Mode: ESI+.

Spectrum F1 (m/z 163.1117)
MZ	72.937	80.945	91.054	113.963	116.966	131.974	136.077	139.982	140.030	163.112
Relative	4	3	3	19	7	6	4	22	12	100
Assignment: Composition C11H15O+; not identified further. A better scan would help confirm this. Elutes at 179 s.

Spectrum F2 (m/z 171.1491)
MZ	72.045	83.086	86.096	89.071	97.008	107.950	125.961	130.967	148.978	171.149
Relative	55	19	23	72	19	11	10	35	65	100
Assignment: Tentatively 3-Cyclohexyl-1,1-dimethylurea, CN(C)C(=O)NC1CCCCC1 (C9H18N2O, [M+H]+). Elutes at 180 s.
Chance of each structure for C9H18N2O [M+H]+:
3-Cyclohexyl-1,1-dimethylurea, CN(C)C(=O)NC1CCCCC1 (0.58)
something else (0.42)
Peak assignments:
72.045 = C3H6NO+
83.086 = C6H11+
86.096 = C5H12N+
89.071 = C3H9N2O+
171.149 = C9H19N2O+ precursor

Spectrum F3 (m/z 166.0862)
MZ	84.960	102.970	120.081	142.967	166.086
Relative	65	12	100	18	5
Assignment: [M+H]+ of C9H11NO2, probably Phenylalanine, NC(Cc1ccccc1)C(=O)O. Class: Carboxylic acids and derivatives. Elutes at 182 s.
Chance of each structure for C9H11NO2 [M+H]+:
Phenylalanine, NC(Cc1ccccc1)C(=O)O (0.86)
something else (0.14)
Peak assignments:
120.081 = C8H10N+ phenylalanine immonium
166.086 = C9H12NO2+ precursor

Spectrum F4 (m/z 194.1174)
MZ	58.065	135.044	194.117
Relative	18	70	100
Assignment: Tentatively (4-carboxyphenyl)methyl-trimethylazanium, C[N+](C)(C)Cc1ccc(C(=O)O)cc1 (C11H16NO2, [M]+). Elutes at 185 s.
Chance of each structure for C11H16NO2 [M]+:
(4-carboxyphenyl)methyl-trimethylazanium, C[N+](C)(C)Cc1ccc(C(=O)O)cc1 (0.58)
(3-carboxyphenyl)methyl-trimethylazanium, C[N+](C)(C)Cc1cccc(C(=O)O)c1 (0.06)
something else (0.36)
Peak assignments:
58.065 = C3H8N+
135.044 = C8H7O2+
194.117 = C11H16NO2+ precursor

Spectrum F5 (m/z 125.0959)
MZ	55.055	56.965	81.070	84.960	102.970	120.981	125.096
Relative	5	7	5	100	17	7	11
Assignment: Likely formula C8H12O ([M+H]+, ion C8H13O+). Much of the strong signal is not assigned to this ion. Elutes at 196 s.

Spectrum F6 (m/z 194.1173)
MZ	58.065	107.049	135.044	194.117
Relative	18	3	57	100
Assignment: Tentatively (4-carboxyphenyl)methyl-trimethylazanium, C[N+](C)(C)Cc1ccc(C(=O)O)cc1 (C11H16NO2, [M]+). Elutes at 197 s.
Chance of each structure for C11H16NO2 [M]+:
(4-carboxyphenyl)methyl-trimethylazanium, C[N+](C)(C)Cc1ccc(C(=O)O)cc1 (0.58)
(3-carboxyphenyl)methyl-trimethylazanium, C[N+](C)(C)Cc1cccc(C(=O)O)c1 (0.06)
something else (0.36)
Peak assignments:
58.065 = C3H8N+
107.049 = C7H7O+
135.044 = C8H7O2+
194.117 = C11H16NO2+ precursor

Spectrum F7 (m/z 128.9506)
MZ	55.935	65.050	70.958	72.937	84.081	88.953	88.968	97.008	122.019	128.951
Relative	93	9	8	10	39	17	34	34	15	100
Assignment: Likely inorganic or metal-containing ion. Elutes at 200 s.

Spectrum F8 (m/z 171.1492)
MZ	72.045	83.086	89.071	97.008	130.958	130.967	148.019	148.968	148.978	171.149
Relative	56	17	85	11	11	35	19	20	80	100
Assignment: Likely formula C9H18N2O ([M+H]+, ion C9H19N2O+). Elutes at 204 s.

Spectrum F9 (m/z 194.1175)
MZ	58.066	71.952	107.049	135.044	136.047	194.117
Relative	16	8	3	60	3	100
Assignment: Tentatively (4-carboxyphenyl)methyl-trimethylazanium, C[N+](C)(C)Cc1ccc(C(=O)O)cc1 (C11H16NO2, [M]+). Elutes at 208 s.
Chance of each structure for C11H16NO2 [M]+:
(4-carboxyphenyl)methyl-trimethylazanium, C[N+](C)(C)Cc1ccc(C(=O)O)cc1 (0.57)
(3-carboxyphenyl)methyl-trimethylazanium, C[N+](C)(C)Cc1cccc(C(=O)O)c1 (0.06)
something else (0.37)
Peak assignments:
58.066 = C3H8N+
107.049 = C7H7O+
135.044 = C8H7O2+
194.117 = C11H16NO2+ precursor

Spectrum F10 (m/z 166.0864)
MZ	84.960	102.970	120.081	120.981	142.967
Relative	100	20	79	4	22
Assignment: Composition C9H12NO2+; not identified further. Much of the strong signal is not assigned to this ion. Elutes at 209 s.

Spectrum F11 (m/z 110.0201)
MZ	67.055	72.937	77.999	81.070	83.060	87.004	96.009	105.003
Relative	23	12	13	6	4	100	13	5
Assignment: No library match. No formula scored well. Elutes at 222 s.

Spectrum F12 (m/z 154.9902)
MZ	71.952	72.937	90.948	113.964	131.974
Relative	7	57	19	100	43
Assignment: Likely inorganic or metal-containing ion. Elutes at 222 s.

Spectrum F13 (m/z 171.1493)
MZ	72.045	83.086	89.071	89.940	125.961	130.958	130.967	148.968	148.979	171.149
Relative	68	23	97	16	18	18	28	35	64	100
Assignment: Likely formula C9H18N2O ([M+H]+, ion C9H19N2O+). Elutes at 225 s.

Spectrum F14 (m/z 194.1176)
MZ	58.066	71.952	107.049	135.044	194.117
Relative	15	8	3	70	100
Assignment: Tentatively (4-carboxyphenyl)methyl-trimethylazanium, C[N+](C)(C)Cc1ccc(C(=O)O)cc1 (C11H16NO2, [M]+). Elutes at 229 s.
Chance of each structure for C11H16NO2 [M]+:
(4-carboxyphenyl)methyl-trimethylazanium, C[N+](C)(C)Cc1ccc(C(=O)O)cc1 (0.57)
(3-carboxyphenyl)methyl-trimethylazanium, C[N+](C)(C)Cc1cccc(C(=O)O)c1 (0.06)
something else (0.37)
Peak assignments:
58.066 = C3H8N+
107.049 = C7H7O+
135.044 = C8H7O2+
194.117 = C11H16NO2+ precursor

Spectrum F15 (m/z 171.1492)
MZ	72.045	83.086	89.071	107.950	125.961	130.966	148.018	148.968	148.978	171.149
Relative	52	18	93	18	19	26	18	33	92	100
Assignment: Likely formula C9H18N2O ([M+H]+, ion C9H19N2O+). Elutes at 235 s.

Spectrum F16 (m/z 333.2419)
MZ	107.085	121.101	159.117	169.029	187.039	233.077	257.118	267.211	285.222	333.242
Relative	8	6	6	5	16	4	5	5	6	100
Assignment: Ion formula probably C21H33O3+. Elutes at 243 s.
Chance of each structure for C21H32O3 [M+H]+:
CC(=O)C1CCC2C3CC=C4CC(O)CCC4(CO)C3CCC12C (0.10)
oxymetholone, CC12CC(=CO)C(=O)CC1CCC1C2CCC2(C)C1CCC2(C)O (0.09)
Alfaxalone, CC(=O)C1CCC2C3CCC4CC(O)CCC4(C)C3C(=O)CC12C (0.06)
something else (0.75)
Peak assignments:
107.085 = C8H11+
121.101 = C9H13+
159.117 = C12H15+
267.211 = C20H27+
285.222 = C20H29O+
333.242 = C21H33O3+ precursor

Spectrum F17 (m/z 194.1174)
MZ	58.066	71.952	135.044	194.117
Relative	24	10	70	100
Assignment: Tentatively (4-carboxyphenyl)methyl-trimethylazanium, C[N+](C)(C)Cc1ccc(C(=O)O)cc1 (C11H16NO2, [M]+). Elutes at 245 s.
Chance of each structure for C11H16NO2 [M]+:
(4-carboxyphenyl)methyl-trimethylazanium, C[N+](C)(C)Cc1ccc(C(=O)O)cc1 (0.57)
(3-carboxyphenyl)methyl-trimethylazanium, C[N+](C)(C)Cc1cccc(C(=O)O)c1 (0.06)
something else (0.37)
Peak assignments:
58.066 = C3H8N+
135.044 = C8H7O2+
194.117 = C11H16NO2+ precursor

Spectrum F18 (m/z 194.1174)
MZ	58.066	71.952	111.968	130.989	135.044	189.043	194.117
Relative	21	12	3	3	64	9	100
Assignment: Likely formula C11H16NO2 ([M]+, ion C11H16NO2+). A better scan would help confirm this. Elutes at 256 s.
Chance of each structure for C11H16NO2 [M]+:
(4-carboxyphenyl)methyl-trimethylazanium, C[N+](C)(C)Cc1ccc(C(=O)O)cc1 (0.43)
(3-carboxyphenyl)methyl-trimethylazanium, C[N+](C)(C)Cc1cccc(C(=O)O)c1 (0.03)
something else (0.54)
Peak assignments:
58.066 = C3H8N+
135.044 = C8H7O2+
194.117 = C11H16NO2+ precursor

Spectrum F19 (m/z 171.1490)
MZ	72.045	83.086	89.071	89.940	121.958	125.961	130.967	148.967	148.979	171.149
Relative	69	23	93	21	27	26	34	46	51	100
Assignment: Likely formula C9H18N2O ([M+H]+, ion C9H19N2O+). Elutes at 259 s.

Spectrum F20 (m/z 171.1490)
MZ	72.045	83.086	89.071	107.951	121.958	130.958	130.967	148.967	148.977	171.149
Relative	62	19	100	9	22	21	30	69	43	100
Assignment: Likely formula C9H18N2O ([M+H]+, ion C9H19N2O+). Elutes at 275 s.

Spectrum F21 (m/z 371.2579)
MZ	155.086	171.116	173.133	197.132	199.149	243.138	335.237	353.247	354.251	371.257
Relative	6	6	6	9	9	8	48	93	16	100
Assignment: Composition C24H35O3+; not identified further. A better scan would help confirm this. Elutes at 278 s.
Peak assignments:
155.086 = C12H11+
171.116 = C13H15+
173.133 = C13H17+
197.132 = C15H17+
199.149 = C15H19+
243.138 = C16H19O2+
335.237 = C24H31O+
353.247 = C24H33O2+
371.257 = C24H35O3+ precursor

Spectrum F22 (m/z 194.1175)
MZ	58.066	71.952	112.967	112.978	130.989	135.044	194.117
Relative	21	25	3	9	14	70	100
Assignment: Likely formula C11H16NO2 ([M]+, ion C11H16NO2+). Elutes at 279 s.
Chance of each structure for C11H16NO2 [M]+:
(4-carboxyphenyl)methyl-trimethylazanium, C[N+](C)(C)Cc1ccc(C(=O)O)cc1 (0.48)
(3-carboxyphenyl)methyl-trimethylazanium, C[N+](C)(C)Cc1cccc(C(=O)O)c1 (0.03)
something else (0.49)
Peak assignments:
58.066 = C3H8N+
135.044 = C8H7O2+
194.117 = C11H16NO2+ precursor

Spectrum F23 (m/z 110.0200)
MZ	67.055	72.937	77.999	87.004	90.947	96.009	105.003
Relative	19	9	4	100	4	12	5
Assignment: Probably not a sample metabolite as such: magnesium adduct ion, MgC2H4N3O+. A better scan would help confirm this. Elutes at 291 s.

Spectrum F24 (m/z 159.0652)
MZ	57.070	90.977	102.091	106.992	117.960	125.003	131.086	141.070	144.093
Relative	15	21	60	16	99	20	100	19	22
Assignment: Likely inorganic or metal-containing ion. A better scan would help confirm this. Elutes at 297 s.

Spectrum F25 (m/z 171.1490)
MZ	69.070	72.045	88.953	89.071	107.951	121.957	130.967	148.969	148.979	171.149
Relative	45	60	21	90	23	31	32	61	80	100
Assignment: Likely formula C9H18N2O ([M+H]+, ion C9H19N2O+). Elutes at 300 s.

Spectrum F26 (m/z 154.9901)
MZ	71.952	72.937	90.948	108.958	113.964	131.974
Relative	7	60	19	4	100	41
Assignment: Likely inorganic or metal-containing ion. Elutes at 301 s.

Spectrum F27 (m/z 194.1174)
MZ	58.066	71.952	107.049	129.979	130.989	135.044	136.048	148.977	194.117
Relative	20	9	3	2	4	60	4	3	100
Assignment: Likely formula C11H16NO2 ([M]+, ion C11H16NO2+). Elutes at 301 s.
Chance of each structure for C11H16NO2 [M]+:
(4-carboxyphenyl)methyl-trimethylazanium, C[N+](C)(C)Cc1ccc(C(=O)O)cc1 (0.48)
(3-carboxyphenyl)methyl-trimethylazanium, C[N+](C)(C)Cc1cccc(C(=O)O)c1 (0.03)
something else (0.49)
Peak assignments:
58.066 = C3H8N+
107.049 = C7H7O+
135.044 = C8H7O2+
194.117 = C11H16NO2+ precursor

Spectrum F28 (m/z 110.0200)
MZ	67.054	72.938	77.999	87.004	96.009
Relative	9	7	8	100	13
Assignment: Probably not a sample metabolite as such: magnesium adduct ion, MgC2H4N3O+. A better scan would help confirm this. Elutes at 301 s.

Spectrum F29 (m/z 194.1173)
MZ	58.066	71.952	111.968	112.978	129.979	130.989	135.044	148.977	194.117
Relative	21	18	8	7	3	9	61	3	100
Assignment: Likely formula C11H16NO2 ([M]+, ion C11H16NO2+). Elutes at 312 s.
Chance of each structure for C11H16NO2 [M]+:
(4-carboxyphenyl)methyl-trimethylazanium, C[N+](C)(C)Cc1ccc(C(=O)O)cc1 (0.48)
(3-carboxyphenyl)methyl-trimethylazanium, C[N+](C)(C)Cc1cccc(C(=O)O)c1 (0.03)
something else (0.49)
Peak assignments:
58.066 = C3H8N+
135.044 = C8H7O2+
194.117 = C11H16NO2+ precursor

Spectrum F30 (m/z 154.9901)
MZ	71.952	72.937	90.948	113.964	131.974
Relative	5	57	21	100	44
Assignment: Likely inorganic or metal-containing ion. Elutes at 314 s.

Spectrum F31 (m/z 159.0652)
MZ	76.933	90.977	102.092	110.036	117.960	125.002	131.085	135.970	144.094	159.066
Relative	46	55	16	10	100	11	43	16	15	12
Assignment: Likely inorganic or metal-containing ion. A better scan would help confirm this. Elutes at 317 s.

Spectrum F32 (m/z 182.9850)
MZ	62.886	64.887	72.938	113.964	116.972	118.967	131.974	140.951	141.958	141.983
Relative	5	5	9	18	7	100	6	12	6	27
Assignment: Likely inorganic or metal-containing ion. Elutes at 318 s.

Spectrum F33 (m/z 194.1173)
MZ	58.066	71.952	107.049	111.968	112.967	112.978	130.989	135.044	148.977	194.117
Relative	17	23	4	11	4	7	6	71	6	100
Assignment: Likely formula C11H16NO2 ([M]+, ion C11H16NO2+). Elutes at 322 s.
Chance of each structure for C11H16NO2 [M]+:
(4-carboxyphenyl)methyl-trimethylazanium, C[N+](C)(C)Cc1ccc(C(=O)O)cc1 (0.48)
(3-carboxyphenyl)methyl-trimethylazanium, C[N+](C)(C)Cc1cccc(C(=O)O)c1 (0.03)
something else (0.49)
Peak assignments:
58.066 = C3H8N+
107.049 = C7H7O+
135.044 = C8H7O2+
194.117 = C11H16NO2+ precursor

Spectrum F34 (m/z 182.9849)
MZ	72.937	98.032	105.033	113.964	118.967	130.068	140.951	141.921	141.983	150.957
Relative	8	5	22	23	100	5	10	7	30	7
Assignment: Likely inorganic or metal-containing ion. Elutes at 328 s.

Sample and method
Source: Rattus norvegicus
Mass spectrometer: Q Exactive
Preparation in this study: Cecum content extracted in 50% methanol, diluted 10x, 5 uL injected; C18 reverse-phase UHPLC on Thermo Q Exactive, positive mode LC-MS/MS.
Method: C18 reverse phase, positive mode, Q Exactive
Extract: 50% MeOH
Setting: site NY
Material: cecum
Study: CMI - SEED - Cecum Metabolomics
